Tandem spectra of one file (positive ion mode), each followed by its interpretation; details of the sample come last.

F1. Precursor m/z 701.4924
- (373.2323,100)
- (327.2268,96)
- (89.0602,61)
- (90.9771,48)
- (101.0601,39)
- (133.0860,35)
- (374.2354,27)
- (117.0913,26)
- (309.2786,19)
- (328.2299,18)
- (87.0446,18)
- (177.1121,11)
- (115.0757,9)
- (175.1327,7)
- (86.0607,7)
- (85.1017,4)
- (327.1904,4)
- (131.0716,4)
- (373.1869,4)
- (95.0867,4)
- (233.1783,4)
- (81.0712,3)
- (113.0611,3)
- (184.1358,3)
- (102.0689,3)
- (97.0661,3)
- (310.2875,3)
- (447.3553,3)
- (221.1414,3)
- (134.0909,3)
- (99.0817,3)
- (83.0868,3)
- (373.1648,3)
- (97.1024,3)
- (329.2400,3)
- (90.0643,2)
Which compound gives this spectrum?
Small ions: 117.0913 C6H13O2+, 115.0757 C6H11O2+, 101.0601 C5H9O2+, 89.0602 C4H9O2+, 87.0446 C4H7O2+, 86.0607 C4H8NO+. Retention time: 340 s.

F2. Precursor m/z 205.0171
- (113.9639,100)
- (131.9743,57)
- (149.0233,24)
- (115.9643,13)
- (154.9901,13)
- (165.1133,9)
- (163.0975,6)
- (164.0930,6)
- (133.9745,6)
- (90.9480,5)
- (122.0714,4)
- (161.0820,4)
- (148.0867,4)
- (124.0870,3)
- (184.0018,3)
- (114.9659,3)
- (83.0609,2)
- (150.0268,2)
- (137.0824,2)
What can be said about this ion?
Likely iron adduct ion: FeC7H9N4+. Retention time: 343 s.

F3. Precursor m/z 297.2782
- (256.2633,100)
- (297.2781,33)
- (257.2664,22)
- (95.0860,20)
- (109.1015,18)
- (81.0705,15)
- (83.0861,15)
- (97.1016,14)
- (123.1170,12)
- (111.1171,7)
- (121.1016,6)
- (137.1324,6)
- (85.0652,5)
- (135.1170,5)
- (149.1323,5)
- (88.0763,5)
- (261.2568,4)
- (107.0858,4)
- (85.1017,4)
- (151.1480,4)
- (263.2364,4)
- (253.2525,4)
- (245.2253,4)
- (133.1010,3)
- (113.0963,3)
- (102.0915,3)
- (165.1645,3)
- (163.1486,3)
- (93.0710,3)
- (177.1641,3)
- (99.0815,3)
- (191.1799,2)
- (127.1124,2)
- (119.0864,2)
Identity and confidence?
Assigned ions: 109.1015 C8H13+, 95.0860 C7H11+, 83.0861 C6H11+, 81.0705 C6H9+. Ion C19H37O2+, likely [M+H]+ of C19H36O2; structure open. Retention time: 343 s.

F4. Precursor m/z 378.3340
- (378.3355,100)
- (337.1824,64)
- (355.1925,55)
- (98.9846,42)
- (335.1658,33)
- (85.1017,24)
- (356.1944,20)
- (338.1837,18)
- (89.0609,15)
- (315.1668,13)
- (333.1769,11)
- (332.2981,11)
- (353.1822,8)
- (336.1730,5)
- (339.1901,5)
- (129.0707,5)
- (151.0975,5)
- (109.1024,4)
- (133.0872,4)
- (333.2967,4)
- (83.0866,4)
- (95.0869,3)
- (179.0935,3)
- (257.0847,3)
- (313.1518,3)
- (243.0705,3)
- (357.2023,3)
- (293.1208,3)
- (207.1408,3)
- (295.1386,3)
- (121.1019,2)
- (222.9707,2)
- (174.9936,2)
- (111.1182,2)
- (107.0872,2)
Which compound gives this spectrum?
The ion is C22H45NNaO2+. This ion alone may not settle the call. Some main peaks are unassigned, so the spectrum may be mixed. Retention time: 342 s.

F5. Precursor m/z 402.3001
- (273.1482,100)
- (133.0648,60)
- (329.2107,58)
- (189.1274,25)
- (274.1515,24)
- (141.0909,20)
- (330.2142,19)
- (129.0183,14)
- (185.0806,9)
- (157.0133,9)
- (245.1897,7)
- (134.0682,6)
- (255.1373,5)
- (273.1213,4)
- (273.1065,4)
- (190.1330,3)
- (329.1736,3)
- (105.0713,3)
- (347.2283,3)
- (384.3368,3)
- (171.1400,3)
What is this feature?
Tentative formulas, best first: C25H40NO3+ (score 0.86, explains 51%). If right, neutral C25H39NO3, [M+H]+. Assuming C25H40NO3+: peaks explained: 329.2107 C21H29O3+, 273.1482 C17H21O3+, 189.1274 C13H17O+, 133.0648 C9H9O+. Retention time: 343 s.

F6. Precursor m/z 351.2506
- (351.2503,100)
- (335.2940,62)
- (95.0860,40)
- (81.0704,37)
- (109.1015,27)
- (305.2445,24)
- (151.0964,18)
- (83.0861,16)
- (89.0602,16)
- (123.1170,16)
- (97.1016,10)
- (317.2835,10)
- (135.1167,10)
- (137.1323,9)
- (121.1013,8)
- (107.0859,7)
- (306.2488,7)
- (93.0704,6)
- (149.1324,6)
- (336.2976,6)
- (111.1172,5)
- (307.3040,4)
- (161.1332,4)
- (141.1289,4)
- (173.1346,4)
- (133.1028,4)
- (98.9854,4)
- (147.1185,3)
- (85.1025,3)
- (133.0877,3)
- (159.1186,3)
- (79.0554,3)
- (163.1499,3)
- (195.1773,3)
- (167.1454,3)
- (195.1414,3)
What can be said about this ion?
Fragment formulas: 109.1015 C8H13+, 95.0860 C7H11+, 81.0704 C6H9+. Ion C19H36NaO4+, likely [M+Na]+ of C19H36O4; structure open. Retention time: 340 s.

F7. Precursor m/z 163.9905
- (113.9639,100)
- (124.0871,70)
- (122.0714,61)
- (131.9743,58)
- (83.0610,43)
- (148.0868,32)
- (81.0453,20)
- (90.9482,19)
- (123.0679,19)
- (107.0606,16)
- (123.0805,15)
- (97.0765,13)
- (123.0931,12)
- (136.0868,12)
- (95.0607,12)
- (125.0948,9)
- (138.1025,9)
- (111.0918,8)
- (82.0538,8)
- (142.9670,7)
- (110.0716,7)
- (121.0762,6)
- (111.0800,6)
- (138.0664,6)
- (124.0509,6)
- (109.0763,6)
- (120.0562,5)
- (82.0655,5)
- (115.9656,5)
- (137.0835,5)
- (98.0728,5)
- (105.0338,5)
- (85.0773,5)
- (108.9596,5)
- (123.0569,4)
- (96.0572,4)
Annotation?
No annotation. Retention time: 341 s.

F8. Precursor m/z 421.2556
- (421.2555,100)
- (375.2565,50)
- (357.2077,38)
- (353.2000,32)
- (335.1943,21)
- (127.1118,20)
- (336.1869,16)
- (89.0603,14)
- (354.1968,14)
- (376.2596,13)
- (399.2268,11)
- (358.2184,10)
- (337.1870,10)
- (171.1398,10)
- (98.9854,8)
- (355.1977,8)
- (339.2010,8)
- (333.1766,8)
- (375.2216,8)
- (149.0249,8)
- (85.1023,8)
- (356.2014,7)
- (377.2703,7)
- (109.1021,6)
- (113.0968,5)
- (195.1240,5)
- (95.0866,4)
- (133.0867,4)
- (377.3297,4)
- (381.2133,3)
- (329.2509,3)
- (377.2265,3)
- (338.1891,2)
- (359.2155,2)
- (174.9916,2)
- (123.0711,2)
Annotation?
Best ion formula, uncertain: C22H38NaO6+. This ion alone may not settle the call. Some main peaks are unassigned, so the spectrum may be mixed. Retention time: 342 s.

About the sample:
Listed for the study as a whole: Homo sapiens, environmental samples
Acquired on: Orbitrap (Q-Exactive)
Preparation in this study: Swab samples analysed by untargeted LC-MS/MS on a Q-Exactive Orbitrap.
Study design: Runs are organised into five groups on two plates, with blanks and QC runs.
Run details: material: swab
Repository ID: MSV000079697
